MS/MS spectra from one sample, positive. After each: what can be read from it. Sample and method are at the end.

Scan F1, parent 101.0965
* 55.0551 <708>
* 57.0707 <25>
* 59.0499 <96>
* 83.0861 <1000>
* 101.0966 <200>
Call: Ion C6H13O+, likely [M+H]+ of C6H12O; structure open. Estimated probability 0.74. tR 9.4 min.
Assigned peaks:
55.0551: C4H7+ (C2H6O lost)
59.0499: C3H7O+ (C3H6 lost)
83.0861: C6H11+ (H2O lost)
101.0966: C6H13O+ precursor

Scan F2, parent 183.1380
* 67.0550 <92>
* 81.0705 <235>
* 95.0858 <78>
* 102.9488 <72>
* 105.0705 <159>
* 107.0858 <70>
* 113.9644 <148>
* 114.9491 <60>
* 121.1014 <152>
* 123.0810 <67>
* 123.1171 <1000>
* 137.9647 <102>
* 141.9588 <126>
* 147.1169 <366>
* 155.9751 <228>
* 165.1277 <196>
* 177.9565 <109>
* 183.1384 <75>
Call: Ion C11H19O2+, likely [M+H]+ of C11H18O2; structure open. Estimated probability 0.77. tR 9.4 min.
Candidates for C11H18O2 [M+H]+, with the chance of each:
CC1(C)CCCC2(C)OC(=O)CC12: 0.09
6-(3-hexenyl)tetrahydro-2H-pyran-2-one, CCC=CCCC1CCCC(=O)O1: 0.07
something else: 0.84
Assigned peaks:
67.0550: C5H7+
81.0705: C6H9+
95.0858: C7H11+ (C4H8O2 lost)
105.0705: C8H9+ (C3H10O2 lost)
107.0858: C8H11+ (C3H8O2 lost)
121.1014: C9H13+ (C2H6O2 lost)
123.0810: C8H11O+ (C3H8O lost)
123.1171: C9H15+ (C2H4O2 lost)
147.1169: C11H15+ (2 H2O lost)
165.1277: C11H17O+ (H2O lost)
183.1384: C11H19O2+ precursor

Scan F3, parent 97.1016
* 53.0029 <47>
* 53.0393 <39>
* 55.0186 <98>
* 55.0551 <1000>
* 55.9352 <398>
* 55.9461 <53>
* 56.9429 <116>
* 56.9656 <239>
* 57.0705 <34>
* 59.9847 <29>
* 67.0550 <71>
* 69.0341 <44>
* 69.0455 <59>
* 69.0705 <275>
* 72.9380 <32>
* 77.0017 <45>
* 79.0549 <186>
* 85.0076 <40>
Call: Precursor loses C2H4 to 69.0705, C3H6 to 55.0551. Low-mass fragments fit 69.0705 C5H9+, 67.0550 C5H7+. Formula: undetermined. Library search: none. tR 9.5 min.

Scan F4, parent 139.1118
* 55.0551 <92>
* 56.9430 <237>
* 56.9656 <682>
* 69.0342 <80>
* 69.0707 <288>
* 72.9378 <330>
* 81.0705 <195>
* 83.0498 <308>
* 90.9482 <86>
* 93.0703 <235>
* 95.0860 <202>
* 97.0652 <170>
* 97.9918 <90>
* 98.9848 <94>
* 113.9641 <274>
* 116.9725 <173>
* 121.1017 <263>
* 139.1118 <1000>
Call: Composition C9H15O+; not identified further. tR 9.5 min.

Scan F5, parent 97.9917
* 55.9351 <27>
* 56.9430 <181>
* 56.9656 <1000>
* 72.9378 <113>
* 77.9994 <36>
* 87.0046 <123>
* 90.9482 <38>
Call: Reads as inorganic or metal-containing ion. Estimated probability 0.80. tR 9.5 min.

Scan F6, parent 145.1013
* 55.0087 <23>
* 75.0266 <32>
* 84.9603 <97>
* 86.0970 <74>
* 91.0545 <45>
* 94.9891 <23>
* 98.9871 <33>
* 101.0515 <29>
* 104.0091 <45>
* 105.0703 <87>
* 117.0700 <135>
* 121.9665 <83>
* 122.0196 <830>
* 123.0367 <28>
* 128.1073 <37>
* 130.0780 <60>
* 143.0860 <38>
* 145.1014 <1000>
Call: Composition C11H13+; not identified further. This ion alone may not settle the call. tR 9.5 min.

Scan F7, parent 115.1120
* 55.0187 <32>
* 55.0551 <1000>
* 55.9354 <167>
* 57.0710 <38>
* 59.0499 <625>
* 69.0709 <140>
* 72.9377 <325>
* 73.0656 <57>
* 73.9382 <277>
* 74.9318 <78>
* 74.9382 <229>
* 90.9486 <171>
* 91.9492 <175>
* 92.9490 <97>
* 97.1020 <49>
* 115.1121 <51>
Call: Ion C7H15O+, likely [M+H]+ of C7H14O; structure open. Estimated probability 0.85. tR 9.4 min.
Candidates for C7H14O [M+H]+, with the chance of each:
5-Methyl-2-hexanone, CC(=O)CCC(C)C: 0.20
Heptanal, CCCCCCC=O: 0.09
4-methyl-2-hexanone, CCC(C)CC(C)=O: 0.06
3-Heptanone, CCCCC(=O)CC: 0.05
5-Methylhexan-3-one, CCC(=O)CC(C)C: 0.03
something else: 0.57
Assigned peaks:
55.0551: C4H7+ (C3H8O lost)
59.0499: C3H7O+ (C4H8 lost)
69.0709: C5H9+ (C2H6O lost)
73.0656: C4H9O+ (C3H6 lost)
97.1020: C7H13+ (H2O lost)
115.1121: C7H15O+ precursor

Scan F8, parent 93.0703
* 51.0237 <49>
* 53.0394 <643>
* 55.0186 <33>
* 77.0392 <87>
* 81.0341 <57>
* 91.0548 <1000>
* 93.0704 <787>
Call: Composition C7H9+; not identified further. tR 9.4 min.

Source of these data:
Source: Caenorhabditis elegans
Mass spectrometer: Q Exactive HF
Sample: method: MS2 acquisition: top5; material: worm body (endo-metabolome); genotype: glo-1 null mutant
Data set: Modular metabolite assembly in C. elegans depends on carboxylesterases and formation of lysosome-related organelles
